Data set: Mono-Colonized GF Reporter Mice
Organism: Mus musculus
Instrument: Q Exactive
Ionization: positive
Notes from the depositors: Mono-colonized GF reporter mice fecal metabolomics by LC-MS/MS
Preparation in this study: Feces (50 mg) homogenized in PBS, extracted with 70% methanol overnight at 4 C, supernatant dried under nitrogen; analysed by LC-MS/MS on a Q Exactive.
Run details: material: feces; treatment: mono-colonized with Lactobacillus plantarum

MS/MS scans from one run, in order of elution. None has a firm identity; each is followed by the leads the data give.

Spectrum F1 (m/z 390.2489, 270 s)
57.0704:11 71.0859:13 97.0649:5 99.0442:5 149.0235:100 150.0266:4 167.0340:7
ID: Tentative composition C19H36NO7+. This scan alone may not settle the call.
Peak assignments: 167.0340: C8H7O4+ | 149.0235: C8H5O3+ | 99.0442: C5H7O2+ | 97.0649: C6H9O+ | 71.0859: C5H11+ | 57.0704: C4H9+

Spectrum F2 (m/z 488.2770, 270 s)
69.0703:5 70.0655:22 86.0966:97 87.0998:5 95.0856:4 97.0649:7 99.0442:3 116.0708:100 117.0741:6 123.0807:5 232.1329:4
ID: Tentative composition C26H38N3O6+. Class: Carboxylic acids and derivatives. This scan alone may not settle the call.
Peak assignments: 232.1329: C14H18NO2+ | 116.0708: C5H10NO2+ | 97.0649: C6H9O+ | 86.0966: C5H12N+ | 70.0655: C4H8N+ | 69.0703: C5H9+

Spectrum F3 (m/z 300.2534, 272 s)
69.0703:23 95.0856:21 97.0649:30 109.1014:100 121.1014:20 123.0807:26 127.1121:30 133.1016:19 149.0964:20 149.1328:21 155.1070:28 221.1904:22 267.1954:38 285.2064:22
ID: Likely formula C17H30O3 ([M+NH4]+, ion C17H34NO3+).
Peak assignments: 221.1904: C15H25O+ (C2H9NO2 lost) | 155.1070: C9H15O2+ | 149.1328: C11H17+ | 149.0964: C10H13O+ | 133.1016: C10H13+ | 127.1121: C8H15O+ | 121.1014: C9H13+ | 109.1014: C8H13+ | 97.0649: C6H9O+ | 95.0856: C7H11+ | 69.0703: C5H9+

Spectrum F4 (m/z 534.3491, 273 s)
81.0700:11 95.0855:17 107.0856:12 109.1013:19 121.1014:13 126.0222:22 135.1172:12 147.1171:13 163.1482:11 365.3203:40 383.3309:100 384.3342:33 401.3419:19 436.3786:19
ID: Low-mass fragments fit 163.1482 C12H19+, 147.1171 C11H15+, 135.1172 C10H15+, 121.1014 C9H13+, 109.1013 C8H13+, 107.0856 C8H11+, 95.0855 C7H11+, 81.0700 C6H9+. Formula: undetermined. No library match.

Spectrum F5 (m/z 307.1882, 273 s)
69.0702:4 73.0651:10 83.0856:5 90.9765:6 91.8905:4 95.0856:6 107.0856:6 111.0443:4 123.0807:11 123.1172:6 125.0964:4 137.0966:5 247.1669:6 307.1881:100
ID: Tentative composition C16H28NaO4+.
Peak assignments: 307.1881: precursor | 247.1669: C14H24NaO2+ (C2H4O2 lost) | 137.0966: C9H13O+ | 125.0964: C8H13O+ | 123.1172: C9H15+ | 111.0443: C6H7O2+ | 107.0856: C8H11+ | 95.0856: C7H11+ | 83.0856: C6H11+ | 73.0651: C4H9O+ | 69.0702: C5H9+

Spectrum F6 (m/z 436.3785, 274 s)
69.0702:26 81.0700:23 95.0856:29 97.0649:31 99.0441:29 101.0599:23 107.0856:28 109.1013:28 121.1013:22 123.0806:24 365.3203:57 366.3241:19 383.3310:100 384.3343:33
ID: Likely formula C27H46O3 ([M+NH4]+, ion C27H50NO3+). Class: Steroids and steroid derivatives.
Peak assignments: 383.3310: C27H43O+ (2 H2O + NH3 lost) | 365.3203: C27H41+ (H9NO3 lost) | 121.1013: C9H13+ | 109.1013: C8H13+ | 107.0856: C8H11+ | 101.0599: C5H9O2+ | 99.0441: C5H7O2+ | 97.0649: C6H9O+ | 95.0856: C7H11+ | 81.0700: C6H9+ | 69.0702: C5H9+

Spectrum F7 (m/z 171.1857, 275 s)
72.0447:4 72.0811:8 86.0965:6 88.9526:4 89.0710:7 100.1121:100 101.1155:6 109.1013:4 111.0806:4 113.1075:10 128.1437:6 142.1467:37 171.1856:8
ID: Likely formula C10H22N2 ([M+H]+, ion C10H23N2+).
Peak assignments: 171.1856: precursor | 128.1437: C8H18N+ (C2H5N lost) | 113.1075: C6H13N2+ (C4H10 lost) | 100.1121: C6H14N+ (C4H9N lost) | 86.0965: C5H12N+ (C5H11N lost) | 72.0811: C4H10N+ (C6H13N lost)
Possible structures for C10H22N2 [M+H]+ (probability): N,N,N',N'-tetraethylethene-1,2-diamine, CCN(C=CN(CC)CC)CC 0.17 | not listed 0.83

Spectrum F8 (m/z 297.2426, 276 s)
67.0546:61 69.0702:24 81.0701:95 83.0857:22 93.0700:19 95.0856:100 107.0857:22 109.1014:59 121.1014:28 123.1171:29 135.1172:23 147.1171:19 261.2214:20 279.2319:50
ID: A weak lead: FA 18:1;O2, C18H34O4, [M+H-H2O]+.
Peak assignments: 279.2319: C18H31O2+ (H2O lost) | 261.2214: C18H29O+ (2 H2O lost) | 147.1171: C11H15+ | 135.1172: C10H15+ | 123.1171: C9H15+ | 121.1014: C9H13+ | 109.1014: C8H13+ | 107.0857: C8H11+ | 95.0856: C7H11+ | 93.0700: C7H9+ | 83.0857: C6H11+ | 81.0701: C6H9+ | 69.0702: C5H9+ | 67.0546: C5H7+

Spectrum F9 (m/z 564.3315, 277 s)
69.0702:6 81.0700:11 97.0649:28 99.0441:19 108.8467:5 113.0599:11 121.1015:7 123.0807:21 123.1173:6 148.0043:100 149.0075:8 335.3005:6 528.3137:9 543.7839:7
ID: Low-mass fragments fit 123.1173 C9H15+, 121.1015 C9H13+, 113.0599 C6H9O2+, 99.0441 C5H7O2+, 97.0649 C6H9O+, 81.0700 C6H9+, 69.0702 C5H9+. Formula: undetermined. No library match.

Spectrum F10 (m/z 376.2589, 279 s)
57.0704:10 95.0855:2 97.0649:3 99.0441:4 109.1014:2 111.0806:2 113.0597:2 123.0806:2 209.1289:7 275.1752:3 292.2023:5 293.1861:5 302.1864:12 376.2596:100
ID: Tentative composition C21H34N3O3+.
Peak assignments: 376.2596: precursor | 302.1864: C17H24N3O2+ (C4H10O lost) | 293.1861: C16H25N2O3+ (C5H9N lost) | 292.2023: C16H26N3O2+ (C5H8O lost) | 275.1752: C16H23N2O2+ | 209.1289: C11H17N2O2+ | 113.0597: C6H9O2+ | 111.0806: C7H11O+ | 109.1014: C8H13+ | 99.0441: C5H7O2+ | 97.0649: C6H9O+ | 95.0855: C7H11+ | 57.0704: C4H9+
Possible structures for C21H33N3O3 [M+H]+ (probability): CC(C)(C)C(=O)Nc1cc(NC(=O)C(C)(C)C)cc(NC(=O)C(C)(C)C)c1 0.38 | not listed 0.62

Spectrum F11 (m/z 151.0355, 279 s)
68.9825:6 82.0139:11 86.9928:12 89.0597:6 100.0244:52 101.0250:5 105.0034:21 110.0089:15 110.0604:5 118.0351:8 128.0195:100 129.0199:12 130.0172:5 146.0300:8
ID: Likely magnesium adduct ion: MgC5H7N2O2+.

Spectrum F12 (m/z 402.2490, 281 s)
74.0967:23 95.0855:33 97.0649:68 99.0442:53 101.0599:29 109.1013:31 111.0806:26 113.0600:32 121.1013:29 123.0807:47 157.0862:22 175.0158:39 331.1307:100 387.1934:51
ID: Tentative composition C20H36NO7+.
Peak assignments: 157.0862: C8H13O3+ | 121.1013: C9H13+ | 113.0600: C6H9O2+ | 111.0806: C7H11O+ | 109.1013: C8H13+ | 101.0599: C5H9O2+ | 99.0442: C5H7O2+ | 97.0649: C6H9O+ | 95.0855: C7H11+

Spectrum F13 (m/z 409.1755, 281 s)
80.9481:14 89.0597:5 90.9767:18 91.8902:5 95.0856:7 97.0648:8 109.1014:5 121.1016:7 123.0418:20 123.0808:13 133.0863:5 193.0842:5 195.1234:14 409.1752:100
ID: Low-mass fragments fit 133.0863 C6H13O3+, 121.1016 C9H13+, 109.1014 C8H13+, 97.0648 C6H9O+, 95.0856 C7H11+, 89.0597 C4H9O2+. Possible markers: 133.0863 (polyethylene glycol unit), 89.0597 (polyethylene glycol unit). Formula: undetermined. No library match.

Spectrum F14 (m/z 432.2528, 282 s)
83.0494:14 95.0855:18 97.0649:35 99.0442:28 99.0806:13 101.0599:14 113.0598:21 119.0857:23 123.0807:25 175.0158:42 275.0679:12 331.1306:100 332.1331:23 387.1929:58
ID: Low-mass fragments fit 119.0857 C9H11+, 113.0598 C6H9O2+, 101.0599 C5H9O2+, 99.0806 C6H11O+, 99.0442 C5H7O2+, 97.0649 C6H9O+, 95.0855 C7H11+, 83.0494 C5H7O+. Formula: undetermined. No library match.

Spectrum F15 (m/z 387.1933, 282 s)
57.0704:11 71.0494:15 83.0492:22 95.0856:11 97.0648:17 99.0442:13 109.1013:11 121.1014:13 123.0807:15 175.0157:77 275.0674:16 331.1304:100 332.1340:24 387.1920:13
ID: Likely formula C21H26N2O5 ([M+H]+, ion C21H27N2O5+).
Peak assignments: 387.1920: precursor | 331.1304: C17H19N2O5+ (C4H8 lost) | 275.0674: C13H11N2O5+ | 121.1014: C9H13+ | 109.1013: C8H13+ | 99.0442: C5H7O2+ | 97.0648: C6H9O+ | 95.0856: C7H11+ | 83.0492: C5H7O+ | 71.0494: C4H7O+ | 57.0704: C4H9+

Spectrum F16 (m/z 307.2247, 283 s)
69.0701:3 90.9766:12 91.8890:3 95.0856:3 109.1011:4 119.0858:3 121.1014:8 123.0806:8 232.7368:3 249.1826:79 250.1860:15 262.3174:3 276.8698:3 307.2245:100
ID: Tentative composition C17H32NaO3+.
Peak assignments: 307.2245: precursor | 249.1826: C14H26NaO2+ (C3H6O lost) | 121.1014: C9H13+ | 109.1011: C8H13+

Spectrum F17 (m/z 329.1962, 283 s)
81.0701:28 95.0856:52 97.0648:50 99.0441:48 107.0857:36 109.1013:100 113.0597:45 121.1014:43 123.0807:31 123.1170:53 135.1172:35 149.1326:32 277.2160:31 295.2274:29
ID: Tentative composition C17H29O6+.
Peak assignments: 149.1326: C11H17+ | 135.1172: C10H15+ | 123.1170: C9H15+ | 121.1014: C9H13+ | 113.0597: C6H9O2+ | 109.1013: C8H13+ | 107.0857: C8H11+ | 99.0441: C5H7O2+ | 97.0648: C6H9O+ | 95.0856: C7H11+ | 81.0701: C6H9+

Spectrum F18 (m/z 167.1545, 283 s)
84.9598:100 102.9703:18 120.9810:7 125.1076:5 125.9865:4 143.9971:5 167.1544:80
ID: Tentative composition C10H19N2+. This spectrum alone may not be enough to confirm it. Much of the strong signal is not assigned to this ion.

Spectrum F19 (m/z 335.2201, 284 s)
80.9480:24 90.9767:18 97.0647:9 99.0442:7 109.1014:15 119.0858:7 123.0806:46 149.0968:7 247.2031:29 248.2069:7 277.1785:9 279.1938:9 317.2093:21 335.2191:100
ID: Likely formula C18H32O4 ([M+Na]+, ion C18H32NaO4+).
Peak assignments: 335.2191: precursor | 317.2093: C18H30NaO3+ (H2O lost) | 279.1938: C15H28NaO3+ (C3H4O lost) | 277.1785: C15H26NaO3+ (C3H6O lost) | 247.2031: C15H28NaO+ (C3H4O3 lost) | 149.0968: C10H13O+ | 119.0858: C9H11+ | 109.1014: C8H13+ | 99.0442: C5H7O2+ | 97.0647: C6H9O+

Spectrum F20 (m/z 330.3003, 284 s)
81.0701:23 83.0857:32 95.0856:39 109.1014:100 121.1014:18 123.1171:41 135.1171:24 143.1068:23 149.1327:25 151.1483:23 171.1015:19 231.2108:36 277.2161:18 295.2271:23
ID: Tentative composition C19H40NO3+. This scan alone may not settle the call.
Peak assignments: 231.2108: C17H27+ (C2H13NO3 lost) | 171.1015: C9H15O3+ | 151.1483: C11H19+ | 149.1327: C11H17+ | 143.1068: C8H15O2+ | 135.1171: C10H15+ | 123.1171: C9H15+ | 121.1014: C9H13+ | 109.1014: C8H13+ | 95.0856: C7H11+ | 83.0857: C6H11+ | 81.0701: C6H9+

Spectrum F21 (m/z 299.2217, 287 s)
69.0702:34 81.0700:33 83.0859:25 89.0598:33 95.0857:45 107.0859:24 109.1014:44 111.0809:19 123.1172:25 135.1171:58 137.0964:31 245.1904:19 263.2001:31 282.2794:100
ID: Likely formula C17H30O4 ([M+H]+, ion C17H31O4+).
Peak assignments: 263.2001: C17H27O2+ (2 H2O lost) | 245.1904: C17H25O+ (3 H2O lost) | 137.0964: C9H13O+ | 135.1171: C10H15+ | 123.1172: C9H15+ | 111.0809: C7H11O+ | 109.1014: C8H13+ | 107.0859: C8H11+ | 95.0857: C7H11+ | 83.0859: C6H11+ | 81.0700: C6H9+ | 69.0702: C5H9+

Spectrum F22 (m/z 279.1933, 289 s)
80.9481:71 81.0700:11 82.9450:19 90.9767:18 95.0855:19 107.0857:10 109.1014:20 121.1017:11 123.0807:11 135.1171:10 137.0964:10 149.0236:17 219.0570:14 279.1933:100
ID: Ion formula C15H28NaO3+; adduct and structure open. Another ion of the same compound would help confirm this.

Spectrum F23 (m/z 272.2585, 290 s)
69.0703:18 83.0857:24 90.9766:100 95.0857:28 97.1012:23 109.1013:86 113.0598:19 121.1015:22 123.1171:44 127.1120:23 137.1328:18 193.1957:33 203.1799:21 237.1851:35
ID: Likely formula C16H30O2 ([M+NH4]+, ion C16H34NO2+).
Peak assignments: 193.1957: C14H25+ (C2H9NO2 lost) | 137.1328: C10H17+ | 127.1120: C8H15O+ | 123.1171: C9H15+ | 121.1015: C9H13+ | 113.0598: C6H9O2+ | 109.1013: C8H13+ | 97.1012: C7H13+ | 95.0857: C7H11+ | 83.0857: C6H11+ | 69.0703: C5H9+

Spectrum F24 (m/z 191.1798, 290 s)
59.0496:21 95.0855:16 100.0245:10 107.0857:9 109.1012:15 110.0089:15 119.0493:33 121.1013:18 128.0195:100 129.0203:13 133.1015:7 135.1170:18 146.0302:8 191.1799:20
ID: Tentative composition C14H23+. Much of the strong signal is not assigned to this ion.

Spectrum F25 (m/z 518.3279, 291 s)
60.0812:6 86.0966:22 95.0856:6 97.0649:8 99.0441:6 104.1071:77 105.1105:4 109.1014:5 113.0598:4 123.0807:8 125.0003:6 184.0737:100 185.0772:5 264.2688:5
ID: Low-mass fragments fit 109.1014 C8H13+, 104.1071 C5H14NO+, 99.0441 C5H7O2+, 97.0649 C6H9O+, 95.0856 C7H11+, 86.0966 C5H12N+, 60.0812 C3H10N+. Possible markers: 104.1071 (choline). Ranked ion formulas (unconfirmed): C33H44NO4+ (score 0.24, explains 86%). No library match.

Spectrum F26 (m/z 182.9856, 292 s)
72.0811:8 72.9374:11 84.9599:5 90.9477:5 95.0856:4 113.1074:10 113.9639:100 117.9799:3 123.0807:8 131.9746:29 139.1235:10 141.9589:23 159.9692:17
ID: Likely inorganic or metal-containing ion.

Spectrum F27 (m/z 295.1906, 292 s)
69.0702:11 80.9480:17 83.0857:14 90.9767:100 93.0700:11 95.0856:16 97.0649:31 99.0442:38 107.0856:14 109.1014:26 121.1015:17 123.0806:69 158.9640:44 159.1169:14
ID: Tentative composition C17H27O4+.
Peak assignments: 159.1169: C12H15+ | 121.1015: C9H13+ | 109.1014: C8H13+ | 107.0856: C8H11+ | 99.0442: C5H7O2+ | 97.0649: C6H9O+ | 95.0856: C7H11+ | 93.0700: C7H9+ | 83.0857: C6H11+ | 69.0702: C5H9+

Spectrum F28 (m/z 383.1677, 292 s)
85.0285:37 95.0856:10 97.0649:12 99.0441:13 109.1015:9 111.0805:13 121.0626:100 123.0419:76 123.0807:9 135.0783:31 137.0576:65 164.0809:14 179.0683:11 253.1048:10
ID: Likely formula C17H28O8 ([M+Na]+, ion C17H28NaO8+).
Peak assignments: 253.1048: C11H18NaO5+ | 179.0683: C8H12NaO3+ | 137.0576: C6H10NaO2+ | 135.0783: C7H12NaO+ | 123.0419: C5H8NaO2+ | 121.0626: C6H10NaO+ | 111.0805: C7H11O+ | 109.1015: C8H13+ | 99.0441: C5H7O2+ | 97.0649: C6H9O+ | 95.0856: C7H11+ | 85.0285: C4H5O2+

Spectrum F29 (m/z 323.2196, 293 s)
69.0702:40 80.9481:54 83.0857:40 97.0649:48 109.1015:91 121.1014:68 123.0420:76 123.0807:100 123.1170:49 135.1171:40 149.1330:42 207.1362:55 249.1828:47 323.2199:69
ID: Tentative composition C17H32NaO4+. Another ion of the same compound would help confirm this.
Peak assignments: 323.2199: precursor | 249.1828: C14H26NaO2+ (C3H6O2 lost) | 207.1362: C11H20NaO2+ | 149.1330: C11H17+ | 135.1171: C10H15+ | 123.1170: C9H15+ | 123.0420: C5H8NaO2+ | 121.1014: C9H13+ | 109.1015: C8H13+ | 97.0649: C6H9O+ | 83.0857: C6H11+ | 69.0702: C5H9+
